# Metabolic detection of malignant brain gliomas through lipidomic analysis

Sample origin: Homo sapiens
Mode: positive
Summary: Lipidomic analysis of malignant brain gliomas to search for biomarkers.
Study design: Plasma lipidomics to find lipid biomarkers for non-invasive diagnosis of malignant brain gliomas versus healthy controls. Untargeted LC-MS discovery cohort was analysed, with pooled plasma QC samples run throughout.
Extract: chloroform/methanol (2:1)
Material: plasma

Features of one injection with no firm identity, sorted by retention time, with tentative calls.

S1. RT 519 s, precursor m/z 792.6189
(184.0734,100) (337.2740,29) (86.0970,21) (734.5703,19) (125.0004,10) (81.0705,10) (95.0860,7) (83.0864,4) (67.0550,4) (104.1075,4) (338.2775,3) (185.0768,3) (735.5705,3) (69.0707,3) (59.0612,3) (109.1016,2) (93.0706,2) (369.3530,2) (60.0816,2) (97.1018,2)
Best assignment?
Low-mass fragments fit 95.0860 C7H11+, 86.0970 C5H12N+, 81.0705 C6H9+. No confident formula. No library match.

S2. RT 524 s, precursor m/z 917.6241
(184.0735,100) (86.0971,25)[C5H12N+] (125.0002,11)[C2H6O4P+] (782.5670,10) (146.9818,9) (899.6179,6)[C48H88N2O11P+ (loss of H2O)] (104.1075,6)[C5H14NO+] (917.6371,5)[precursor] (599.5017,3) (185.0770,3) (860.5886,3)
Best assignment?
Likely formula C48H89N2O12P ([M+H]+, ion C48H90N2O12P+). Class: Glycerophospholipids.
Candidates for C48H89N2O12P [M+H]+, with the chance of each: 0.10 CCCCCC(O)C=CC1C(O)CC(O)C1CC(=O)CCCCC(=O)OC(COC(=O)CCCCCCCCCC=CCCCCCCCCN)COP(=O)([O-])OCC[N+](C)(C)C (in silico); 0.90 other

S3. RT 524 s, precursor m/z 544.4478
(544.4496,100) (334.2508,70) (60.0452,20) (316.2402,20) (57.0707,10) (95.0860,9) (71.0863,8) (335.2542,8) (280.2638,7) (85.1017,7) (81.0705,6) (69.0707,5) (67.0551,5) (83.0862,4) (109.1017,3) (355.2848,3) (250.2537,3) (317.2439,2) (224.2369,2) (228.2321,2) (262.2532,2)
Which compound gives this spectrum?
Formula candidates: C33H58N3O3+ (score 0.62, explains 92%). Top candidate: [M+H]+ of C33H57N3O3. Assuming C33H58N3O3+: peaks explained: 334.2508 C19H32N3O2+, 316.2402 C19H30N3O+, 280.2638 C18H34NO+, 109.1017 C8H13+, 95.0860 C7H11+, 85.1017 C6H13+, 83.0862 C6H11+, 81.0705 C6H9+, 71.0863 C5H11+, 69.0707 C5H9+, 67.0551 C5H7+, 60.0452 C2H6NO+, 57.0707 C4H9+. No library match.

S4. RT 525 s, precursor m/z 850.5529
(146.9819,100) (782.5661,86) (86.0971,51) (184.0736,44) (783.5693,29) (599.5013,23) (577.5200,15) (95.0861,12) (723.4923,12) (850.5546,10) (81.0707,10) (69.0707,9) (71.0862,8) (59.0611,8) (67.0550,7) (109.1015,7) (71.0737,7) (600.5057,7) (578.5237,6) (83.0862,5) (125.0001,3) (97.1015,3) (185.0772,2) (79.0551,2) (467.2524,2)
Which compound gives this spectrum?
Low-mass fragments fit 109.1015 C8H13+, 95.0861 C7H11+, 86.0971 C5H12N+, 83.0862 C6H11+, 81.0707 C6H9+, 71.0862 C5H11+, 69.0707 C5H9+, 67.0550 C5H7+, 59.0611 C2H7N2+. No confident formula. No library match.

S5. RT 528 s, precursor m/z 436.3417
(149.0234,100)[C8H5O3+] (71.0863,19)[C5H11+] (167.0338,17)[C8H7O4+] (57.0708,10)[C4H9+] (279.1596,6)[C16H23O4+] (150.0267,5) (113.1328,2)
Identity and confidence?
Likely formula C26H42O4 ([M+NH4]+, ion C26H46NO4+). Class: Benzene and substituted derivatives.
Candidates for C26H42O4 [M+NH4]+, with the chance of each: 0.11 Dinonyl phthalate, CCCCCCCCCOC(=O)c1ccccc1C(=O)OCCCCCCCCC; 0.05 Octyl decyl phthalate, CCCCCCCCCCOC(=O)c1ccccc1C(=O)OCCCCCCCC; 0.04 1-O-heptyl 2-O-undecyl benzene-1,2-dicarboxylate, CCCCCCCCCCCOC(=O)c1ccccc1C(=O)OCCCCCCC; 0.03 bis(2-ethylheptyl) benzene-1,2-dicarboxylate, CCCCCC(CC)COC(=O)c1ccccc1C(=O)OCC(CC)CCCCC; 0.77 other

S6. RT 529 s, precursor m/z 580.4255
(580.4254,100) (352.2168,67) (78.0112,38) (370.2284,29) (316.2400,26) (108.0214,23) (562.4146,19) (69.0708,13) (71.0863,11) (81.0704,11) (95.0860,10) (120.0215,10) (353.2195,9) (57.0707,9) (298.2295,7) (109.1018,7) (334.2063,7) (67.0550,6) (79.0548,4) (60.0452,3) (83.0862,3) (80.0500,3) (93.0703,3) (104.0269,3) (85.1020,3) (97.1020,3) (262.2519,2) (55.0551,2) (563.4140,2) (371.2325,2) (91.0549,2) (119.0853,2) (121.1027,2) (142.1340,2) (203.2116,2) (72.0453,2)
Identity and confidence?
Low-mass fragments fit 109.1018 C8H13+, 95.0860 C7H11+, 81.0704 C6H9+, 79.0548 C6H7+, 71.0863 C5H11+, 69.0708 C5H9+, 67.0550 C5H7+, 60.0452 C2H6NO+, 57.0707 C4H9+. No confident formula. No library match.

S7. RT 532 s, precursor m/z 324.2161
(149.0235,100)[C8H5O3+] (205.0856,11) (176.0560,4) (57.0707,3) (150.0271,2)
Which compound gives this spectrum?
[M+NH4]+ of C18H26O4; a weak lead is 2-O-(3-methylbutyl) 1-O-pentyl benzene-1,2-dicarboxylate, CCCCCOC(=O)c1ccccc1C(=O)OCCC(C)C or something close to it. Class: Benzene and substituted derivatives.

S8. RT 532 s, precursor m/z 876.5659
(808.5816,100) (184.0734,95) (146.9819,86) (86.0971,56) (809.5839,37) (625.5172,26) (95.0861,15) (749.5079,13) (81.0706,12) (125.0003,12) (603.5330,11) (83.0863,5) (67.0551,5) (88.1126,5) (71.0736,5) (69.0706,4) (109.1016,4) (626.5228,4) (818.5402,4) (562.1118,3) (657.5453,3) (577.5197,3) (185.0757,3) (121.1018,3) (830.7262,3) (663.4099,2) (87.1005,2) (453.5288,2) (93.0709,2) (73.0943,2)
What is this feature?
Low-mass fragments fit 95.0861 C7H11+, 86.0971 C5H12N+, 83.0863 C6H11+, 81.0706 C6H9+. No confident formula. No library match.

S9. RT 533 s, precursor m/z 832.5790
(146.9819,100)[C2H5NaO4P+] (832.5822,99)[precursor] (86.0971,61)[C5H12N+] (649.5171,35) (773.5072,27) (184.0734,16) (91.0549,14)[C7H7+] (650.5187,13) (67.0549,11)[C5H7+] (95.0862,11)[C7H11+] (774.5176,10) (71.0738,9) (81.0707,8)[C6H9+] (71.0863,8)[C5H11+] (341.3071,7)[C21H41O3+] (85.1020,7)[C6H13+] (79.0552,6)[C6H7+] (489.2433,4) (93.0705,3) (119.0861,3) (109.1019,3) (105.0703,3) (627.5363,3) (59.0613,2) (133.1018,2) (83.0862,2)
Which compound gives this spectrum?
Likely formula C46H84NO8P ([M+Na]+, ion C46H84NNaO8P+). Class: Glycerophospholipids.

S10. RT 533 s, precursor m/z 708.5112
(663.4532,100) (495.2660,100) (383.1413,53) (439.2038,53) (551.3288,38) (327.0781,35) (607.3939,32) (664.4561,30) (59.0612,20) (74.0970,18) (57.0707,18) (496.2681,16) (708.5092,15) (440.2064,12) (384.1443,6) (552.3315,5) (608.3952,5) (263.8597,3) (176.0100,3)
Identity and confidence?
Mass differences fit C2H7N to 663.4532. Low-mass fragments fit 74.0970 C4H12N+, 59.0612 C2H7N2+, 57.0707 C4H9+. No confident formula. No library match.

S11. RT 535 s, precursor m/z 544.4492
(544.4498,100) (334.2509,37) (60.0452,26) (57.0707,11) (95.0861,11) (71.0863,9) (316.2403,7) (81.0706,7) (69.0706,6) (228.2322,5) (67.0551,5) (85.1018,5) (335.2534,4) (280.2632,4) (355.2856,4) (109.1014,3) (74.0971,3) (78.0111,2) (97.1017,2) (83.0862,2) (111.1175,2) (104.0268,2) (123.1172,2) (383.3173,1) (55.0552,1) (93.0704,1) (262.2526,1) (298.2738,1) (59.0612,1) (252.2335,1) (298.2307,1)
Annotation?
Formula candidates: C31H63NO4P+ (score 0.79, explains 96%). Top candidate: [M+H]+ of C31H62NO4P. Assuming C31H63NO4P+: assigned ions: 334.2509 C17H37NO3P+, 280.2632 C18H34NO+, 228.2322 C14H30NO+, 123.1172 C9H15+, 111.1175 C8H15+, 109.1014 C8H13+, 97.1017 C7H13+, 95.0861 C7H11+, 85.1018 C6H13+, 83.0862 C6H11+, 81.0706 C6H9+, 74.0971 C4H12N+, 71.0863 C5H11+, 69.0706 C5H9+, 67.0551 C5H7+, 60.0452 C2H6NO+, 57.0707 C4H9+. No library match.

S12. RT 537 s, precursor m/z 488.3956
(327.2532,100)[C19H35O4+] (57.0708,48)[C4H9+] (127.1120,36)[C8H15O+] (328.2577,11) (109.1016,10)[C8H13+] (74.0972,7) (67.0550,4)[C5H7+]
Annotation?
Tentative composition C27H54NO6+.

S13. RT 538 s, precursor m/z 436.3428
(149.0234,100)[C8H5O3+] (167.0337,16)[C8H7O4+] (71.0863,16)[C5H11+] (57.0707,7)[C4H9+] (279.1596,4) (150.0268,4) (113.1330,3) (88.1127,2)
Identity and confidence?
Likely formula C26H42O4 ([M+NH4]+, ion C26H46NO4+). Class: Benzene and substituted derivatives.
Candidates for C26H42O4 [M+NH4]+, with the chance of each: 0.11 Dinonyl phthalate, CCCCCCCCCOC(=O)c1ccccc1C(=O)OCCCCCCCCC; 0.05 Octyl decyl phthalate, CCCCCCCCCCOC(=O)c1ccccc1C(=O)OCCCCCCCC; 0.04 1-O-heptyl 2-O-undecyl benzene-1,2-dicarboxylate, CCCCCCCCCCCOC(=O)c1ccccc1C(=O)OCCCCCCC; 0.03 bis(2-ethylheptyl) benzene-1,2-dicarboxylate, CCCCCC(CC)COC(=O)c1ccccc1C(=O)OCC(CC)CCCCC; 0.77 other

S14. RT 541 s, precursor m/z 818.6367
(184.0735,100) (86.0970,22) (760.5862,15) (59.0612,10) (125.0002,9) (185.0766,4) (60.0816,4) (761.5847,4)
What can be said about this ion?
Low-mass fragments fit 86.0970 C5H12N+, 59.0612 C2H7N2+. No confident formula. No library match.

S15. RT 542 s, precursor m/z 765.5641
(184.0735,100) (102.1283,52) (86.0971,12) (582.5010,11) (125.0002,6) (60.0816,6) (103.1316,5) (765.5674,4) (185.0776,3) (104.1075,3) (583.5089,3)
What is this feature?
Low-mass fragments fit 102.1283 C6H16N+, 86.0971 C5H12N+, 60.0816 C3H10N+. No confident formula. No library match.

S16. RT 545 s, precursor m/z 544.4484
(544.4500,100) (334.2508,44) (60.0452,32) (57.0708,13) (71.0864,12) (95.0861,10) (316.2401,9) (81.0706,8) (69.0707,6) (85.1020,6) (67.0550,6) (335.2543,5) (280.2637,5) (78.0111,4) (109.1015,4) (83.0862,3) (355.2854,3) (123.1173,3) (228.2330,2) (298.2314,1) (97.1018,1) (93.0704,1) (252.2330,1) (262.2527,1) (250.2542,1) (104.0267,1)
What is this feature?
Formula candidates: C31H63NO4P+ (score 0.77, explains 96%). Top candidate: [M+H]+ of C31H62NO4P. Assuming C31H63NO4P+: fragments: 334.2508 C17H37NO3P+, 280.2637 C18H34NO+, 228.2330 C14H30NO+, 123.1173 C9H15+, 109.1015 C8H13+, 95.0861 C7H11+, 85.1020 C6H13+, 83.0862 C6H11+, 81.0706 C6H9+, 71.0864 C5H11+, 69.0707 C5H9+, 67.0550 C5H7+, 60.0452 C2H6NO+, 57.0708 C4H9+. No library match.
